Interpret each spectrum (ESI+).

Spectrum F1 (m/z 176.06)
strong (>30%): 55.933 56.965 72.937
Reads as inorganic or metal-containing ion. A better scan would help confirm this. Observed at 10.3 min.

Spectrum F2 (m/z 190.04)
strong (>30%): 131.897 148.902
Reads as inorganic or metal-containing ion. A better scan would help confirm this. Observed at 10.5 min.

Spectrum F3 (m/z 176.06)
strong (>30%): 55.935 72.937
Reads as inorganic or metal-containing ion. A better scan would help confirm this. Observed at 10.1 min.

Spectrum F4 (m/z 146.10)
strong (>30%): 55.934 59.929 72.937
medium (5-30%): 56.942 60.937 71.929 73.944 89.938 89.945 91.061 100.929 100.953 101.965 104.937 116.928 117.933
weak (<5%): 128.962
Reads as inorganic or metal-containing ion. Observed at 10.3 min.

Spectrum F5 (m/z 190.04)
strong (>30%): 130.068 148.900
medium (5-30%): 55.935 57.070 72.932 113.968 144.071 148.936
Reads as inorganic or metal-containing ion. A better scan would help confirm this. Observed at 10.1 min.

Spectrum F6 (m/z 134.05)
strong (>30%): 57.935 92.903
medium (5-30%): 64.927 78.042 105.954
Reads as inorganic or metal-containing ion. A better scan would help confirm this. Observed at 10.2 min.

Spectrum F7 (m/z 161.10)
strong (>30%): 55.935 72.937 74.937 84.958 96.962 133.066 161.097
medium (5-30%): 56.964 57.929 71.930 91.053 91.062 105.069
Reads as inorganic or metal-containing ion. A better scan would help confirm this. Observed at 10.3 min.

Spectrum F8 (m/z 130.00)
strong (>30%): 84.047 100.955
Reads as inorganic or metal-containing ion. A better scan would help confirm this. Observed at 10.4 min.

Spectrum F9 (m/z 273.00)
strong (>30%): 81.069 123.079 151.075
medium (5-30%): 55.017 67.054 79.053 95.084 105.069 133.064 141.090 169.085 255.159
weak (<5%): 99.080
Reads as inorganic or metal-containing ion. A better scan would help confirm this. Observed at 10.4 min.

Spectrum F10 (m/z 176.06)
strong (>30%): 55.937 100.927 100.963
Reads as inorganic or metal-containing ion. A better scan would help confirm this. Observed at 10.0 min.

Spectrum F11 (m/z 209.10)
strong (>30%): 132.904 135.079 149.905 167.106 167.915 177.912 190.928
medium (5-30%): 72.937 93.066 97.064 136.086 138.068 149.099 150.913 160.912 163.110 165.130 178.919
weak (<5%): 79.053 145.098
Reads as inorganic or metal-containing ion. A better scan would help confirm this. Observed at 10.2 min.

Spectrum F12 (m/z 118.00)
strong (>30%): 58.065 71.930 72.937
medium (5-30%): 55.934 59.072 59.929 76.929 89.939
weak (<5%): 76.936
Reads as inorganic or metal-containing ion. Observed at 10.3 min.

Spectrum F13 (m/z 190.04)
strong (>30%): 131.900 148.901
Reads as inorganic or metal-containing ion. A better scan would help confirm this. Observed at 10.0 min.

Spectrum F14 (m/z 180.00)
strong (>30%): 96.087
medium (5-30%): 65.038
Reads as inorganic or metal-containing ion. A better scan would help confirm this. Observed at 10.4 min.

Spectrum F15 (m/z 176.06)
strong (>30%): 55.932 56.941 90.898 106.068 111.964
Reads as inorganic or metal-containing ion. A better scan would help confirm this. Observed at 10.2 min.

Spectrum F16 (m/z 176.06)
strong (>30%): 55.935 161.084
Reads as inorganic or metal-containing ion. A better scan would help confirm this. Observed at 10.5 min.

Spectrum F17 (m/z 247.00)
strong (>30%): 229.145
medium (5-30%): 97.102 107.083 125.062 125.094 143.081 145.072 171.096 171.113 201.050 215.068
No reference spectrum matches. Formula: undetermined. Observed at 10.0 min.

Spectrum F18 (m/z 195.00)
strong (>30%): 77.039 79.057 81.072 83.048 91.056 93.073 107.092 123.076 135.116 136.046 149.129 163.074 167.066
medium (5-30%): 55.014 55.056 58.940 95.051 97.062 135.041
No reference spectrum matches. Formula: undetermined. Observed at 10.3 min.

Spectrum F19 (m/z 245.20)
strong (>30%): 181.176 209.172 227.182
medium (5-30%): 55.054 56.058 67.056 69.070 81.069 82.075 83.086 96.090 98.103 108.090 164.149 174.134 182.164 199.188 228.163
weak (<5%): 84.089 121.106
Reads as inorganic or metal-containing ion. A better scan would help confirm this. Observed at 10.4 min.

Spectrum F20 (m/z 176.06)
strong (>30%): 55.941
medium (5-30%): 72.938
Reads as inorganic or metal-containing ion. A better scan would help confirm this. Observed at 10.3 min.

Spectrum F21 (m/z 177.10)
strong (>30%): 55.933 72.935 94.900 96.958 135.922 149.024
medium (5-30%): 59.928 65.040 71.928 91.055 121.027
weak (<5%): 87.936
Reads as inorganic or metal-containing ion. A better scan would help confirm this. Observed at 10.1 min.

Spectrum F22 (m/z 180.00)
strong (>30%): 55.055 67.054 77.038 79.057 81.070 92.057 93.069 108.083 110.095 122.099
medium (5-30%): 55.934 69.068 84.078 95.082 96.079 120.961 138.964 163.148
Reads as inorganic or metal-containing ion. A better scan would help confirm this. Observed at 10.3 min.

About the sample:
Organism: Mus musculus
Mass spectrometer: ABI Sciex 5600 TripleTOF
Sample: treatment: none (chow diet); genotype: wild type; material: serum; chromatography: Reversed phase; ACQUITY UPLC BEH C18 (100 x 2.1mm,1.7um)
Study: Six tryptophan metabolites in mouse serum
